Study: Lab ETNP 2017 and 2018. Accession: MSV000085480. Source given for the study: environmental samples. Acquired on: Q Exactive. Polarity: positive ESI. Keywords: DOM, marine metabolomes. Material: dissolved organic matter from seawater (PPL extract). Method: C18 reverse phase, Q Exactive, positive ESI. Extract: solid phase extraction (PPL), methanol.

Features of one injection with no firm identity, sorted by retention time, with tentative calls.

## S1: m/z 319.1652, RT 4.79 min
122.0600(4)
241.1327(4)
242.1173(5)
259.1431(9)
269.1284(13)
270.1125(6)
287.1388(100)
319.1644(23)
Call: Likely formula C17H22N2O4 ([M+H]+, ion C17H23N2O4+).
Peak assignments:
  122.0600 C7H8NO+
  241.1327 C15H17N2O+
  242.1173 C15H16NO2+
  269.1284 C16H17N2O2+
  270.1125 C16H16NO3+
  287.1388 C16H19N2O3+
  319.1644 C17H23N2O4+ precursor

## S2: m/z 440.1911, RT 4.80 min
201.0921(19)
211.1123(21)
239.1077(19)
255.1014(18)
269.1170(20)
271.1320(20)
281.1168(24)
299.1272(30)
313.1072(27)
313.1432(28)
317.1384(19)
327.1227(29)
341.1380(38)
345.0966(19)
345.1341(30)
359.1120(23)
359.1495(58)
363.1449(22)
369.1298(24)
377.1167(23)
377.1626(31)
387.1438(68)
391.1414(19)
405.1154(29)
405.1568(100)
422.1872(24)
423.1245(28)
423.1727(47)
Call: Likely formula C21H26O9 ([M+NH4]+, ion C21H30NO9+).
Peak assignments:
  211.1123 C15H15O+
  239.1077 C16H15O2+
  271.1320 C17H19O3+
  281.1168 C18H17O3+
  299.1272 C18H19O4+
  313.1072 C18H17O5+
  313.1432 C19H21O4+
  317.1384 C18H21O5+
  327.1227 C19H19O5+
  341.1380 C20H21O5+
  345.0966 C18H17O7+
  345.1341 C19H21O6+
  359.1120 C19H19O7+
  359.1495 C20H23O6+
  363.1449 C19H23O7+
  387.1438 C21H23O7+

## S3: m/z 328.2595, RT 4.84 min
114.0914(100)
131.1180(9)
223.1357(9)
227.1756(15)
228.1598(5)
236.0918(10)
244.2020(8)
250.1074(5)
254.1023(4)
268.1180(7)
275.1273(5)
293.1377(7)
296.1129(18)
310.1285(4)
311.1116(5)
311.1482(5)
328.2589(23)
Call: Tentative formulas, best first: C17H34N3O3+ (41% of fragment height). The first would be C17H33N3O3 as [M+H]+. Under C17H34N3O3+: fragment formulas: 244.2020 C12H26N3O2+, 228.1598 C12H22NO3+, 227.1756 C12H23N2O2+, 131.1180 C6H15N2O+, 114.0914 C6H12NO+.

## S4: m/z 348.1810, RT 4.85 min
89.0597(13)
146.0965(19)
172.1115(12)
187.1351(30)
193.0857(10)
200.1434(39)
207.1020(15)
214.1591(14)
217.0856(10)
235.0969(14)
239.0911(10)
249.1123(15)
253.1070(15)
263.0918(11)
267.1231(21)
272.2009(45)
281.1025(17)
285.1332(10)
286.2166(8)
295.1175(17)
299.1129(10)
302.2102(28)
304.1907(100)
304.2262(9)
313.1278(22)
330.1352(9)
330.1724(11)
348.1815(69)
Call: Tentative composition C19H26NO5+. This scan alone may not settle the call.
Candidates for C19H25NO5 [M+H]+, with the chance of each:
  Nigrosporapyrone B, CC1C=CC2C(O)CCCC2C1c1cc(NCCO)c(C=O)c(=O)o1 (0.08)
  Nigrosporapyrone C, CC1C=CC2CC(O)CCC2C1c1cc(NCCO)c(C=O)c(=O)o1 (0.03)
  not listed (0.89)
Peak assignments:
  146.0965 C10H12N+
  172.1115 C12H14N+
  187.1351 C13H17N+•
  193.0857 C11H13O3+
  200.1434 C14H18N+
  207.1020 C12H15O3+
  214.1591 C15H20N+
  217.0856 C13H13O3+
  235.0969 C13H15O4+
  239.0911 C12H15O5+
  249.1123 C14H17O4+
  253.1070 C13H17O5+
  263.0918 C14H15O5+
  267.1231 C14H19O5+
  304.1907 C18H26NO3+
  348.1815 C19H26NO5+ precursor

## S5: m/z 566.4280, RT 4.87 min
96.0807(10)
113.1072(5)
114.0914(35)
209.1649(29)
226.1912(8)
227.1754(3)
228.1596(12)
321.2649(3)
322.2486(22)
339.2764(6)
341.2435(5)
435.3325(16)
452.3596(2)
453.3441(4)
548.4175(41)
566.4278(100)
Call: [M+H]+ of C30H55N5O5; best candidate, uncertain: O=C1CCCCCNC(=O)CCCCCNC(=O)CCCCCNC(=O)CCCCCNC(=O)CCCCCN1.
Candidates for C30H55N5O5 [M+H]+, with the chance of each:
  O=C1CCCCCNC(=O)CCCCCNC(=O)CCCCCNC(=O)CCCCCNC(=O)CCCCCN1 (0.58)
  not listed (0.42)
Peak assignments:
  96.0807 C6H10N+
  113.1072 C6H13N2+
  114.0914 C6H12NO+
  209.1649 C12H21N2O+
  226.1912 C12H24N3O+
  227.1754 C12H23N2O2+
  228.1596 C12H22NO3+
  322.2486 C18H32N3O2+
  339.2764 C18H35N4O2+
  341.2435 C18H33N2O4+
  435.3325 C24H43N4O3+
  452.3596 C24H46N5O3+
  453.3441 C24H45N4O4+
  548.4175 C30H54N5O4+
  566.4278 C30H56N5O5+ precursor

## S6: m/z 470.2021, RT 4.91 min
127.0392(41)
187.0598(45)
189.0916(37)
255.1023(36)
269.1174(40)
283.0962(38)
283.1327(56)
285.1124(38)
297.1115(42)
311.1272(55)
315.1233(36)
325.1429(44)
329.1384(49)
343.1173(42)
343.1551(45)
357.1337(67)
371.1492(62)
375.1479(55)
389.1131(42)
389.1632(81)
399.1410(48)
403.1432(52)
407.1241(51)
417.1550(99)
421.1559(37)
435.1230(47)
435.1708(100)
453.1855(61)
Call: Likely formula C22H28O10 ([M+NH4]+, ion C22H32NO10+). This scan alone may not settle the call.
Peak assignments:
  127.0392 C6H7O3+
  187.0598 C8H11O5+
  189.0916 C12H13O2+
  255.1023 C16H15O3+
  311.1272 C19H19O4+
  325.1429 C20H21O4+
  329.1384 C19H21O5+
  343.1173 C19H19O6+
  343.1551 C20H23O5+
  357.1337 C20H21O6+
  371.1492 C21H23O6+
  417.1550 C22H25O8+

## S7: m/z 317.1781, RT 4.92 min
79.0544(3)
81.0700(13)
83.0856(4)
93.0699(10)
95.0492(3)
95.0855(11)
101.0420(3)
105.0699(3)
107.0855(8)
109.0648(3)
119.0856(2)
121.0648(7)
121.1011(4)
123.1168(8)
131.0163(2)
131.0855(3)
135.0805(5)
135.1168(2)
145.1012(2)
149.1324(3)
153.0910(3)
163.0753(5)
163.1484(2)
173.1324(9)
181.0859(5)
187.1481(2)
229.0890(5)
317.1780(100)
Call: Tentative formulas, best first: C16H29O4S+ (100% of fragment height). The first would be C16H28O4S as [M+H]+. Under C16H29O4S+: fragments: 229.0890 C11H17O3S+, 187.1481 C14H19+, 181.0859 C10H13O3+, 173.1324 C13H17+, 163.1484 C12H19+, 163.0753 C10H11O2+, 153.0910 C9H13O2+, 149.1324 C11H17+, 145.1012 C11H13+, 135.1168 C10H15+, 135.0805 C9H11O+, 131.0855 C10H11+, 131.0163 C5H7O2S+, 123.1168 C9H15+, 121.1011 C9H13+, 121.0648 C8H9O+, 119.0856 C9H11+, 109.0648 C7H9O+, 107.0855 C8H11+, 105.0699 C8H9+, 101.0420 C5H9S+, 95.0855 C7H11+, 95.0492 C6H7O+, 93.0699 C7H9+, 83.0856 C6H11+, 81.0700 C6H9+, 79.0544 C6H7+.

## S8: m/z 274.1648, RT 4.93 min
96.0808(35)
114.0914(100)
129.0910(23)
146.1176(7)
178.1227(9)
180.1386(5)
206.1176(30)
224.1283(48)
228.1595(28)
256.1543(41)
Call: [M+H]+ of C13H23NO5; best candidate, uncertain: 6-[(6-methoxy-6-oxohexyl)amino]-6-oxohexanoic acid, COC(=O)CCCCCNC(=O)CCCCC(=O)O.
Candidates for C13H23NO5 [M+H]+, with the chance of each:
  6-[(6-methoxy-6-oxohexyl)amino]-6-oxohexanoic acid, COC(=O)CCCCCNC(=O)CCCCC(=O)O (0.67)
  not listed (0.33)
Peak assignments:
  96.0808 C6H10N+
  114.0914 C6H12NO+
  129.0910 C7H13O2+
  146.1176 C7H16NO2+
  178.1227 C11H16NO+
  180.1386 C11H18NO+
  206.1176 C12H16NO2+
  224.1283 C12H18NO3+
  228.1595 C12H22NO3+
  256.1543 C13H22NO4+

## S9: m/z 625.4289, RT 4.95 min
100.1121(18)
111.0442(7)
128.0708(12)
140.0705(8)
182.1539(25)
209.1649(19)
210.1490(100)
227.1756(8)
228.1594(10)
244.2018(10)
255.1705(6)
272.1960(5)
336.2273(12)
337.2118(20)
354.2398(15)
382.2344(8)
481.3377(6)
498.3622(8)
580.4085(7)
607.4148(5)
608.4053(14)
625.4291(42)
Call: Likely formula C31H56N6O7 ([M+H]+, ion C31H57N6O7+).
Peak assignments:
  100.1121 C6H14N+
  111.0442 C6H7O2+
  128.0708 C6H10NO2+
  140.0705 C7H10NO2+
  182.1539 C11H20NO+
  209.1649 C12H21N2O+
  210.1490 C12H20NO2+
  227.1756 C12H23N2O2+
  228.1594 C12H22NO3+
  244.2018 C12H26N3O2+
  255.1705 C13H23N2O3+
  272.1960 C13H26N3O3+
  336.2273 C18H30N3O3+
  337.2118 C18H29N2O4+
  354.2398 C18H32N3O4+
  382.2344 C19H32N3O5+
  481.3377 C25H45N4O5+
  580.4085 C30H54N5O6+
  625.4291 C31H57N6O7+ precursor

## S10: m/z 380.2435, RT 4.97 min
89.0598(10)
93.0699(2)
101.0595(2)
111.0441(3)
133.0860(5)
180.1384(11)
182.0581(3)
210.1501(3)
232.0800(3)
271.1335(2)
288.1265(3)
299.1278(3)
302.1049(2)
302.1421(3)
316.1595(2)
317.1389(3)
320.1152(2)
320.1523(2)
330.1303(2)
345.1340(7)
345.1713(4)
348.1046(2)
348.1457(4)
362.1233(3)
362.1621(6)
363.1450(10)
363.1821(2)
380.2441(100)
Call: Tentative composition C21H34NO5+.

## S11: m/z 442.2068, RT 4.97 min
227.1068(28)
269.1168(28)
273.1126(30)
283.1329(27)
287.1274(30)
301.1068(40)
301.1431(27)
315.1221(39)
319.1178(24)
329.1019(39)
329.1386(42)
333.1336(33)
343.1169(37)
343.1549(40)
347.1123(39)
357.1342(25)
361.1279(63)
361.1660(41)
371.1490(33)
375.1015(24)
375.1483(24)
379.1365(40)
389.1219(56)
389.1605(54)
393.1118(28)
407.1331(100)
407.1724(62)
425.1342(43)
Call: Likely formula C21H28O9 ([M+NH4]+, ion C21H32NO9+).
Peak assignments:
  227.1068 C15H15O2+
  283.1329 C18H19O3+
  301.1431 C18H21O4+
  315.1221 C18H19O5+
  329.1019 C18H17O6+
  329.1386 C19H21O5+
  333.1336 C18H21O6+
  343.1169 C19H19O6+
  343.1549 C20H23O5+
  347.1123 C18H19O7+
  357.1342 C20H21O6+
  361.1279 C19H21O7+
  361.1660 C20H25O6+
  371.1490 C21H23O6+
  389.1605 C21H25O7+

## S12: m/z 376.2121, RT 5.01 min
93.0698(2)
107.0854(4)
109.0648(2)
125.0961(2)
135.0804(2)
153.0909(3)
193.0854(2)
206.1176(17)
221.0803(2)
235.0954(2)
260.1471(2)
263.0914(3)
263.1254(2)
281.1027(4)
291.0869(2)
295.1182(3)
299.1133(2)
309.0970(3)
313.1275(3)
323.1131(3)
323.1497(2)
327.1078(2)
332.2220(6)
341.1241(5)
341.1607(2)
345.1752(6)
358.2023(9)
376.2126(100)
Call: Likely formula C21H29NO5 ([M+H]+, ion C21H30NO5+).
Peak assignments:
  93.0698 C7H9+
  107.0854 C8H11+
  109.0648 C7H9O+
  125.0961 C8H13O+
  135.0804 C9H11O+
  153.0909 C9H13O2+
  193.0854 C11H13O3+
  206.1176 C12H16NO2+
  221.0803 C12H13O4+
  263.0914 C14H15O5+
  332.2220 C20H30NO3+
  358.2023 C21H28NO4+
  376.2126 C21H30NO5+ precursor

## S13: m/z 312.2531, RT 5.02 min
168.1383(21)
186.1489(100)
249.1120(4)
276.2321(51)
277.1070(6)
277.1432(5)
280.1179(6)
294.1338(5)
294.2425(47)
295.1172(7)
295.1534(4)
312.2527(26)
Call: Likely formula C18H33NO3 ([M+H]+, ion C18H34NO3+).
Peak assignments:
  168.1383 C10H18NO+
  186.1489 C10H20NO2+
  276.2321 C18H30NO+
  294.2425 C18H32NO2+
  312.2527 C18H34NO3+ precursor

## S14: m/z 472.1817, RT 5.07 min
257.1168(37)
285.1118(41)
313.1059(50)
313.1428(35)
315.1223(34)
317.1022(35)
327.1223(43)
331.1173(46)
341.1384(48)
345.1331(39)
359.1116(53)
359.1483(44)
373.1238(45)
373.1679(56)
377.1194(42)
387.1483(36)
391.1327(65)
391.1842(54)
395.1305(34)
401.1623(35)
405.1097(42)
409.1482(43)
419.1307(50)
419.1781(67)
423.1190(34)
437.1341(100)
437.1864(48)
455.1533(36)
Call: Ion formula C21H30NO11+; adduct and structure open.

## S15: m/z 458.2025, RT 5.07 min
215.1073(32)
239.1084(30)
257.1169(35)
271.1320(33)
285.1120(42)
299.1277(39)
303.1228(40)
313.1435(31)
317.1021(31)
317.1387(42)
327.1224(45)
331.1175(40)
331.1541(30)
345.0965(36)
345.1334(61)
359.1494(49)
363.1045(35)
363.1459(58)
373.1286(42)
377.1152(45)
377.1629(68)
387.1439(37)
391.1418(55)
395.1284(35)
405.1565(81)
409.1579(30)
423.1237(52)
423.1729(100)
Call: Ion formula C21H32NO10+; adduct and structure open.
